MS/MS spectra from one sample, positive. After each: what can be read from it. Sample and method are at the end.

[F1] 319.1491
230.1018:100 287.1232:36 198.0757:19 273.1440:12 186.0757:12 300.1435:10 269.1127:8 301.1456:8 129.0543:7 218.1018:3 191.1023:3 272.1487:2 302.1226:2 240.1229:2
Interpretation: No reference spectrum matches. Tentative formulas, best first: C13H23N2O7+ (score 0.79, explains 86%). If right, neutral C13H22N2O7, [M+H]+. Assuming C13H23N2O7+: assigned ions: 287.1232 C12H19N2O6+, 273.1440 C12H21N2O5+, 269.1127 C12H17N2O5+, 230.1018 C10H16NO5+, 198.0757 C9H12NO4+, 186.0757 C8H12NO4+, 129.0543 C6H9O3+. Precursor loses CH4O to 287.1232, CH2O2 to 273.1440. RT 1.3 min.

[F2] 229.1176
183.1126:100[C9H15N2O2+] 211.1075:20[C10H15N2O3+] 116.0704:11[C5H10NO2+] 118.0860:7[C5H12NO2+]
Interpretation: Tentatively Pyroglutamylvaline, CC(C)C(NC(=O)C1CCC(=O)N1)C(=O)O or a related isomer (C10H16N2O4, [M+H]+). Class: Carboxylic acids and derivatives. (p = 0.52). RT 1.3 min.
Chance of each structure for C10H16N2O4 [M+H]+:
  0.31 Pyroglutamylvaline, CC(C)C(NC(=O)C1CCC(=O)N1)C(=O)O
  0.11 3-(3,6-dioxo-5-propan-2-ylpiperazin-2-yl)propanoic acid, CC(C)C1NC(=O)C(CCC(=O)O)NC1=O
  0.58 other

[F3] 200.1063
143.0727:100[C10H9N+•] 153.1383:33 182.0962:13[C13H12N+] 167.0725:8 156.0806:6[C11H10N+] 139.1228:6 182.1172:5 200.1066:5[precursor] 140.0703:5 154.1418:4 158.0963:4[C11H12N+] 156.0102:4 157.0884:3 154.0856:3 185.0831:3 181.1329:3 171.0841:2
Interpretation: Ion C13H14NO+, likely [M+H]+ of C13H13NO; structure open. (p = 0.85). RT 1.4 min.

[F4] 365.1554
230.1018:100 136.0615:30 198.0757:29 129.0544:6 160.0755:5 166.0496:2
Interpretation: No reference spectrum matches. Tentative formulas, best first: C15H21N6O5+ (score 0.36, explains 92%). Low-mass fragments fit 136.0615 C5H6N5+, 129.0544 C6H9O3+. Possible markers: 136.0615 (protonated adenine). RT 1.3 min.

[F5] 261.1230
136.0754:100[C8H10NO+] 197.1281:87 233.1280:60[C13H17N2O2+] 155.0812:18[C7H11N2O2+] 147.0438:12[C9H7O2+] 216.1015:4[C13H14NO2+] 107.0489:3 243.1148:3 244.0969:2 215.1381:2
Interpretation: Ion C14H17N2O3+, likely [M+H]+ of C14H16N2O3; structure open. (p = 0.74). RT 1.4 min.
Chance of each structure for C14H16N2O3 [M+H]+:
  0.16 cyclo(tyrosyl-prolyl), O=C1NC(Cc2ccc(O)cc2)C(=O)N2CCCC12
  0.84 other

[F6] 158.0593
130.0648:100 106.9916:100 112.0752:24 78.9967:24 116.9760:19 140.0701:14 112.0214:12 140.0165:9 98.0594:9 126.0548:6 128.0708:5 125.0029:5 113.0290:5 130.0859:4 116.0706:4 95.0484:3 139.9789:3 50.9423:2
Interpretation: Composition C10H8NO+; not identified further. Some main peaks are unassigned, so the spectrum may be mixed. RT 1.3 min.

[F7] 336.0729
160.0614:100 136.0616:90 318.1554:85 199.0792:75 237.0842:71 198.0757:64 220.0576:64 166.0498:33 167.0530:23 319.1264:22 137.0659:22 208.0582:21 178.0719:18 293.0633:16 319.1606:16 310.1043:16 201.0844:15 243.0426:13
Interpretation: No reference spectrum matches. Formula: undetermined. Low-mass fragments fit 136.0616 C5H6N5+. Possible markers: 136.0616 (protonated adenine). RT 1.4 min.

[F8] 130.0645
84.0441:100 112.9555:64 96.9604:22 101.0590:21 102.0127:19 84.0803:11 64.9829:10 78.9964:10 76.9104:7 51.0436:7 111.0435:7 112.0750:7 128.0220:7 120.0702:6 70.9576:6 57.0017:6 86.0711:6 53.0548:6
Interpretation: Best ion formula, uncertain: C9H8N+. Possibly formed in the source. Some main peaks are unassigned, so the spectrum may be mixed. RT 1.2 min.

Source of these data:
Organism or sample type: Aspergillus sp. 3G and Phellinus noxius
MS platform: LTQ Orbitrap Elite
Preparation in this study: Coculture extract analysed by LC-MS/MS on an LTQ Orbitrap Elite in positive mode.
Treatment: co-culture with Phellinus noxius
Strain: 3G
Method: positive mode, LTQ Orbitrap Elite
Data set: Aspergillus 3G cocultured with Phellinus noxius
MassIVE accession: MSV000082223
